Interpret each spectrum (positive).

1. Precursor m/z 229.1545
70.066 : 1504 (C4H8N+)
96.082 : 356
114.057 : 1487
114.092 : 617 (C6H12NO+)
116.068 : 401
124.072 : 442
142.086 : 9999 (C7H12NO2+ loss of C4H9NO)
143.091 : 833
170.083 : 455
229.155 : 8564 (C11H21N2O3+ (precursor))
-> Tentatively Tmap, CC(C(=O)N1CCCC1C(=O)[O-])[N+](C)(C)C (C11H21N2O3, [M]+). RT = 23 s.
Ranked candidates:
Tmap, CC(C(=O)N1CCCC1C(=O)[O-])[N+](C)(C)C as [M]+, p=0.69
C[N+](C)(C)CCC(=O)N1CCCC1C(=O)O as [M]+ (in silico), p=0.03
other, p=0.28

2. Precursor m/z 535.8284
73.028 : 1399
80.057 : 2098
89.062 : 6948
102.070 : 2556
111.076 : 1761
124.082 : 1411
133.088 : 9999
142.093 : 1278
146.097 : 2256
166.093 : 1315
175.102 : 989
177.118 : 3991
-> Low-mass fragments fit 73.028 C3H5O2+. No confident formula. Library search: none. RT = 238 s

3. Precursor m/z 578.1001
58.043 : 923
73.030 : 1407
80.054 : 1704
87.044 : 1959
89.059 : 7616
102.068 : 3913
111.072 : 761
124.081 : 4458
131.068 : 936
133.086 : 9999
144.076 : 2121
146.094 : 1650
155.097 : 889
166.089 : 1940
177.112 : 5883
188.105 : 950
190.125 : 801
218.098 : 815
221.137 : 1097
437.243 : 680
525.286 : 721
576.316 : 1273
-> Low-mass fragments fit 89.059 C4H9O2+, 87.044 C4H7O2+. Possible markers: 89.059 (polyethylene glycol unit). No confident formula. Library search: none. RT = 279 s

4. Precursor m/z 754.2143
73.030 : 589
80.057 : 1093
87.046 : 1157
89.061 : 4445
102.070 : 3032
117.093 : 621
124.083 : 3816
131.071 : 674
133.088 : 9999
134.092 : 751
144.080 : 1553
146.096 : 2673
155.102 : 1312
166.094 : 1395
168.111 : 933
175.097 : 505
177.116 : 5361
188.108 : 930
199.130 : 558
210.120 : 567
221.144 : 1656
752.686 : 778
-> No confident formula. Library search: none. RT = 288 s

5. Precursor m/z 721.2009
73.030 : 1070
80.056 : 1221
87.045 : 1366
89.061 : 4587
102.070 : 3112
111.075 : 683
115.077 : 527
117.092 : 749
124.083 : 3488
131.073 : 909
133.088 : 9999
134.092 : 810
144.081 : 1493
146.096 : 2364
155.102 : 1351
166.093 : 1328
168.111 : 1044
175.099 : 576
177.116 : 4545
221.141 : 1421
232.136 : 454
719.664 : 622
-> Low-mass fragments fit 117.092 C6H13O2+, 87.045 C4H7O2+. No confident formula. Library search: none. RT = 289 s

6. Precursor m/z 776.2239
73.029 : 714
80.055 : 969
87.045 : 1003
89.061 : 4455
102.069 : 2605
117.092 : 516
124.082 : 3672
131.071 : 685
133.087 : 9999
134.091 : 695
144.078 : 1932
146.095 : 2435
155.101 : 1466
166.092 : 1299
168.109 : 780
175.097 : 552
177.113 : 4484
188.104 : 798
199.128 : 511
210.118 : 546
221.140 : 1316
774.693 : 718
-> Low-mass fragments fit 117.092 C6H13O2+, 89.061 C4H9O2+, 87.045 C4H7O2+, 73.029 C3H5O2+. Possible markers: 89.061 (polyethylene glycol unit). No confident formula. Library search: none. RT = 290 s

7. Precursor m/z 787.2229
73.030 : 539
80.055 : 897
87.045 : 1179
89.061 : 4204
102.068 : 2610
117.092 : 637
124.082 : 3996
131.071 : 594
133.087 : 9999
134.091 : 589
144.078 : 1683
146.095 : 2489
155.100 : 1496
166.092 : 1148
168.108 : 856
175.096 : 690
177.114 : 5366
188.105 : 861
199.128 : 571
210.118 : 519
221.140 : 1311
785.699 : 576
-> Low-mass fragments fit 117.092 C6H13O2+, 89.061 C4H9O2+, 87.045 C4H7O2+. Possible markers: 89.061 (polyethylene glycol unit). No confident formula. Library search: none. RT = 290 s

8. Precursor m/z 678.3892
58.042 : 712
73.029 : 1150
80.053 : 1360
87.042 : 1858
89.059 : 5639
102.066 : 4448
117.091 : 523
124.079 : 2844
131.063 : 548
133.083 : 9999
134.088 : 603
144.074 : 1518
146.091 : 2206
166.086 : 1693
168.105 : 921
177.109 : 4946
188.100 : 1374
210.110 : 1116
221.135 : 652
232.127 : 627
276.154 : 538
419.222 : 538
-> Low-mass fragments fit 89.059 C4H9O2+, 73.029 C3H5O2+. Possible markers: 89.059 (polyethylene glycol unit). No confident formula. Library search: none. RT = 310 s

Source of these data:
Source: Homo sapiens
Instrument: impact
Material: feces
Treatment: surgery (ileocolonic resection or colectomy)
Clinical group: Crohn's disease
Title: SEED Grants - IBD Fecal
Keywords: GNPS, IBD, Fecal, Metabolomics
